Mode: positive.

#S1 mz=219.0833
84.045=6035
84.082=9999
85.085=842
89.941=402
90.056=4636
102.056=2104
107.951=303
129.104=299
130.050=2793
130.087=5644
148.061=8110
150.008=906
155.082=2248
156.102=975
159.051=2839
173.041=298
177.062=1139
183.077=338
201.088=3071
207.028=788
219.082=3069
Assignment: No confident formula. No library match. Retention 34 s.

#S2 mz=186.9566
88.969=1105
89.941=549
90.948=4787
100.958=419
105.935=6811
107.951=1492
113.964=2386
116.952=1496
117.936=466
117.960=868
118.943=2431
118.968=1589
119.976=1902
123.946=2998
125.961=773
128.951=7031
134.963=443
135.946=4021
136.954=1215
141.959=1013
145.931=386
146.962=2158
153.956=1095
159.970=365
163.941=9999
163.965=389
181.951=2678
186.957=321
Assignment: Likely inorganic or metal-containing ion. Retention 30 s.

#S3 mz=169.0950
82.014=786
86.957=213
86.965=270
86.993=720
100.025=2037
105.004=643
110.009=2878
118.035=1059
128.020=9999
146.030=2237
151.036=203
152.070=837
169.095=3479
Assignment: Likely magnesium adduct ion: MgC7H15NO2+. Retention 33 s.

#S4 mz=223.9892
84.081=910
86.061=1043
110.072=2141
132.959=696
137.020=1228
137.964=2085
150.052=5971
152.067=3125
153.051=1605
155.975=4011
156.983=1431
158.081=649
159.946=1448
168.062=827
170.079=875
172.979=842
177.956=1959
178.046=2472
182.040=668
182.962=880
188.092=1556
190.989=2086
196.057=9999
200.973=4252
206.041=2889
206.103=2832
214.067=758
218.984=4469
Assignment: Likely inorganic or metal-containing ion. A better scan would help confirm this. Retention 32 s.

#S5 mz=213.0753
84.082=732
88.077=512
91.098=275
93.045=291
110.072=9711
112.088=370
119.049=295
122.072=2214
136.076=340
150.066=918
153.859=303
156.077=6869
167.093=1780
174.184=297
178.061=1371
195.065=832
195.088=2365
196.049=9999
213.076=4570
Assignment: [M+K]+ of C6H14N4O2; best candidate, uncertain: Arginine, NC(N)=NCCCC(N)C(=O)O. This ion alone may not settle the call. Retention 34 s.
Peak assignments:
m/z 213.076 C6H14KN4O2+ (precursor)
m/z 196.049 C6H11KN3O2+
m/z 195.065 C6H12KN4O+
m/z 156.077 C6H10N3O2+
m/z 122.072 C6H8N3+
m/z 110.072 C5H8N3+
m/z 88.077 C4H10NO+
m/z 84.082 C5H10N+

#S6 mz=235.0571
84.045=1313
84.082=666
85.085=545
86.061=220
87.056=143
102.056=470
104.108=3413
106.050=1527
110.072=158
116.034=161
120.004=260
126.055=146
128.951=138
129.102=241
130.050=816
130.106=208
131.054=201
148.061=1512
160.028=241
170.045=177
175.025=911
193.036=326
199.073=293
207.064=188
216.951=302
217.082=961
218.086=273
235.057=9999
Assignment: The ion is C6H13KN4NaO2+. This ion alone may not settle the call. Retention 34 s.
Peak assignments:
m/z 235.057 C6H13KN4NaO2+ (precursor)
m/z 207.064 C5H13KN4NaO+
m/z 193.036 C5H11KN2NaO2+
m/z 175.025 C5H9KN2NaO+
m/z 160.028 C6H7KN3+
m/z 129.102 C6H13N2O+
m/z 110.072 C5H8N3+
m/z 102.056 C4H8NO2+
m/z 87.056 C3H7N2O+
m/z 86.061 C4H8NO+
m/z 84.082 C5H10N+
m/z 84.045 C4H6NO+

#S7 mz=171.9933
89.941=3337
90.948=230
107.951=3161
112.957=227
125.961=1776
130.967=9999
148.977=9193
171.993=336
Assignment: Likely inorganic or metal-containing ion. Retention 31 s.

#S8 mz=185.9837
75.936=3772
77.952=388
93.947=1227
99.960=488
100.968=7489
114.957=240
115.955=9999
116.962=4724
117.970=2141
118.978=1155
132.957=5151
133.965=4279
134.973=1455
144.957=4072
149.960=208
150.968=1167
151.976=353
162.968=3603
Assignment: Likely inorganic or metal-containing ion. Retention 31 s.

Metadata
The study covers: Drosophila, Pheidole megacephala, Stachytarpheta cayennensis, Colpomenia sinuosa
Mass spectrometer: Q Exactive
Preparation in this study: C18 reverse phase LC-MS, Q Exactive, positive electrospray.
Latitude and longitude as deposited: 21.63 N, 158.05 W
Method: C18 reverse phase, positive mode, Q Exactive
Material: insect
Extract: methanol-water (4:1)
Study: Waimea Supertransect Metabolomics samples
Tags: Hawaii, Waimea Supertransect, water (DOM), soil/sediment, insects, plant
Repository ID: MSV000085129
